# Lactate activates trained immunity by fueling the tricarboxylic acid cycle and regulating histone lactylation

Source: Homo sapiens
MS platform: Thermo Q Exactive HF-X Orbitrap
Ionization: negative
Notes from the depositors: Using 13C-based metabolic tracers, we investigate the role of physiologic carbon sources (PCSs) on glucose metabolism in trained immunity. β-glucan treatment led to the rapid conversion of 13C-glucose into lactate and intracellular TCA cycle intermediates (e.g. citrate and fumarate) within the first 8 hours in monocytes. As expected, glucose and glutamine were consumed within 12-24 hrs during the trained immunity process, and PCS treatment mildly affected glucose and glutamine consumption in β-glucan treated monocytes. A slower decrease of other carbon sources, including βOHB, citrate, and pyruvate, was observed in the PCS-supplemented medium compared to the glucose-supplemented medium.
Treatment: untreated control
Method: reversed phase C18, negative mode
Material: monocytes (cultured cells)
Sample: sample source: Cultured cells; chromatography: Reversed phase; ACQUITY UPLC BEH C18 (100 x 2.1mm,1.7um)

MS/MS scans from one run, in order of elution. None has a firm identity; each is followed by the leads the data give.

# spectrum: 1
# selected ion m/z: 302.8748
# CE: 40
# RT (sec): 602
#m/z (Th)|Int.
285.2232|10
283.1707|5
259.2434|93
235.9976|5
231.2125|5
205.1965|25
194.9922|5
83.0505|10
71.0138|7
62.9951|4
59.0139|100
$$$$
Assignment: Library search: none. No formula scored well. The spectrum may be mixed.

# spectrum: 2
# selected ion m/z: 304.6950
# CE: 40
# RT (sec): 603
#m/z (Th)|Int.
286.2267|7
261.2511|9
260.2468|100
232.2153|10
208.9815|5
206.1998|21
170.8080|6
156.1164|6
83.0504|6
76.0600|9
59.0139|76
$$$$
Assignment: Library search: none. No formula scored well. The spectrum may be mixed.

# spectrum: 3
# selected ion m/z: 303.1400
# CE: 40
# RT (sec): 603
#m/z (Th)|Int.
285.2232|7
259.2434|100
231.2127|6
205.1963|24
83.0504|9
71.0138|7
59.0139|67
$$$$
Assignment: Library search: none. No formula scored well. The spectrum may be mixed.

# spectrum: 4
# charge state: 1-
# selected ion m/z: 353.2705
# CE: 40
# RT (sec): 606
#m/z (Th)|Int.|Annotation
281.2491|100|C18H33O2-
89.0246|80|C3H5O3-
71.0140|12|C3H3O2-
$$$$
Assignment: Tentatively the lipid FA 18:1 ester of lactic acid (C21H38O4, [M-H]-).

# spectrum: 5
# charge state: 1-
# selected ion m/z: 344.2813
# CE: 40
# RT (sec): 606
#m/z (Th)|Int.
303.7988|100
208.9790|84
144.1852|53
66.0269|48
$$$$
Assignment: Tentative composition C19H38NO4-. Much of the strong signal is not assigned to this ion.

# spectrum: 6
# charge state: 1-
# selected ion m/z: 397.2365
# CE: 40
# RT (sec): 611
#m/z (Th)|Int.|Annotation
397.2370|39|precursor
329.2495|100|C22H33O2-
285.2595|23|C21H33-
231.2121|4|C17H27-
59.0139|11|C2H3O2-
$$$$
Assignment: Probably FA 22:5, C22H34O2, as [M-H+HCOONa]-. Another ion of the same compound would help confirm this.

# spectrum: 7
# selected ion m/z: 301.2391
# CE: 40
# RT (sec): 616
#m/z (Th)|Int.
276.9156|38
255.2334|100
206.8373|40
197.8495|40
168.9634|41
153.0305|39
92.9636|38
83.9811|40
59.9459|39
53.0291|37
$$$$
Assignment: Composition C17H33O4-; not identified further. Much of the strong signal is not assigned to this ion.

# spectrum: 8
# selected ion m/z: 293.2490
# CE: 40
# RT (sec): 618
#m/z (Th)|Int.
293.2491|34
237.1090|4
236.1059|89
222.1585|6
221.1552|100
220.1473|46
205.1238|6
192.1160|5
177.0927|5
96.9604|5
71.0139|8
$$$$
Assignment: Tentative composition C19H33O2-. The spectrum may be mixed.

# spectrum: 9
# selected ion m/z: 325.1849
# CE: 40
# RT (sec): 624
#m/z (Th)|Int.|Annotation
325.1850|100|precursor
303.8055|1|
197.0283|3|C9H9O3S-
184.0205|2|
183.0126|36|C8H7O3S-
$$$$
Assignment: [M-H]- of C18H30O3S; a weak lead is 4-dodecan-6-ylbenzenesulfonic acid, CCCCCCC(CCCCC)c1ccc(S(=O)(=O)O)cc1 or something close to it. Class: Benzene and substituted derivatives.
Structure candidates for C18H30O3S [M-H]-, most likely first: 4-dodecan-3-ylbenzenesulfonic acid, CCCCCCCCCC(CC)c1ccc(S(=O)(=O)O)cc1 (30%) | 4-dodecan-2-ylbenzenesulfonic acid, CCCCCCCCCCC(C)c1ccc(S(=O)(=O)O)cc1 (9%) | 4-dodecan-6-ylbenzenesulfonic acid, CCCCCCC(CCCCC)c1ccc(S(=O)(=O)O)cc1 (3%) | 4-(4,6,8-trimethylnonan-3-yl)benzenesulfonic acid, CCC(c1ccc(S(=O)(=O)O)cc1)C(C)CC(C)CC(C)C (3%) | other (55%)

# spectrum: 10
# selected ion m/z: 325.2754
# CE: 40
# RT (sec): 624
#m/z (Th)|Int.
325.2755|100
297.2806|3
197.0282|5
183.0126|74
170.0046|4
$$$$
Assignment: Tentative composition C20H37O3-. The spectrum may be mixed.

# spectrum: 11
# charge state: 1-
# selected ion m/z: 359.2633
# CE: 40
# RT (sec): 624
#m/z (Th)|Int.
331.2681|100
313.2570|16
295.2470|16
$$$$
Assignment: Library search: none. Ranked ion formulas (unconfirmed): C20H39O3S-, score 0.88. Under C20H39O3S-: fragments: 331.2681 C19H39O2S-, 313.2570 C19H37OS-, 295.2470 C19H35S-. Neutral losses: CO to 331.2681, CH2O2 to 313.2570, CH2O2 + H2O to 295.2470.

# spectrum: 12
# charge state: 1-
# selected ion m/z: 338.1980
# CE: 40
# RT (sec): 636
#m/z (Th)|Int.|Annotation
247.8120|18|
244.0616|17|
244.0264|18|
235.9154|21|
235.1220|100|C13H17NO3-•
223.0736|15|
221.1551|87|C14H21O2-
212.8266|18|
131.0703|16|
112.9426|17|
51.0677|15|
$$$$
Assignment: Tentative composition C18H28NO5-.

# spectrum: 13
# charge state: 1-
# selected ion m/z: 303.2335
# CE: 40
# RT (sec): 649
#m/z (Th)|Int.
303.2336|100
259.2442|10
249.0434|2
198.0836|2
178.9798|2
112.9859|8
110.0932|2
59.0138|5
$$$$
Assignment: Ion C20H31O2-, likely [M-H]- of C20H32O2; structure open.

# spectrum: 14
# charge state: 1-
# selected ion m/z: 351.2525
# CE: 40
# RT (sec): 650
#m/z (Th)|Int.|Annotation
351.2527|57|precursor
283.2648|100|C18H35O2-
$$$$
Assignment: Tentative composition C19H36NaO4-. Another ion of the same compound would help confirm this.

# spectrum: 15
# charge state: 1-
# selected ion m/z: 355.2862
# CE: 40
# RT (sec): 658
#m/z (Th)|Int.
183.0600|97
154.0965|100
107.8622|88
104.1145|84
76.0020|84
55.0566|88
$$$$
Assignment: Tentative composition C21H39O4-. Much of the strong signal is not assigned to this ion.

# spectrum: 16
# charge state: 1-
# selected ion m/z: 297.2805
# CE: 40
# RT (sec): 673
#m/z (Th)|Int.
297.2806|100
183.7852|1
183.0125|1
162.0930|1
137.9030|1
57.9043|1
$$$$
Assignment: Tentative composition C19H37O2-.

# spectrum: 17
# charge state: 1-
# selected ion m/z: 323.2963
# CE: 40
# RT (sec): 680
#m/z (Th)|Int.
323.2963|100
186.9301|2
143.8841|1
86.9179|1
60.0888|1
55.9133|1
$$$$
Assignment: Tentative composition C21H39O2-.

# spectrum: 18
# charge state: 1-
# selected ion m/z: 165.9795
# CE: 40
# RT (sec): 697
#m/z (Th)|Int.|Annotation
165.9796|100|precursor
135.1107|1|
134.0074|23|C7H4NS-
102.0351|2|C7H4N-
57.9756|4|CNS-
$$$$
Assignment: [M-H]- of C7H5NS2; best candidate, uncertain: 2-Mercaptobenzothiazole, Sc1nc2ccccc2s1. Class: Benzothiazoles.
Structure candidates for C7H5NS2 [M-H]-, most likely first: 2-Mercaptobenzothiazole, Sc1nc2ccccc2s1 (55%) | other (45%)

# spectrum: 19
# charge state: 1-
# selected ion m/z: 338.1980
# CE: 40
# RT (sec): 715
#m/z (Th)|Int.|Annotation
307.0067|14|
235.1218|100|C13H17NO3-•
235.1105|14|
221.1554|76|C14H21O2-
139.0089|14|
109.0213|14|
96.8633|15|
69.8926|16|
64.9357|15|
54.0424|13|
$$$$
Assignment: Tentative composition C18H28NO5-.

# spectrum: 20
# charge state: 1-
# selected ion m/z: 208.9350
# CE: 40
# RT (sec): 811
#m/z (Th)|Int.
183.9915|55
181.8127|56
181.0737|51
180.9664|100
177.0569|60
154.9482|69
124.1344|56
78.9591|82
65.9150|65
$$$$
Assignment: Likely inorganic or metal-containing ion. This scan alone may not settle the call.
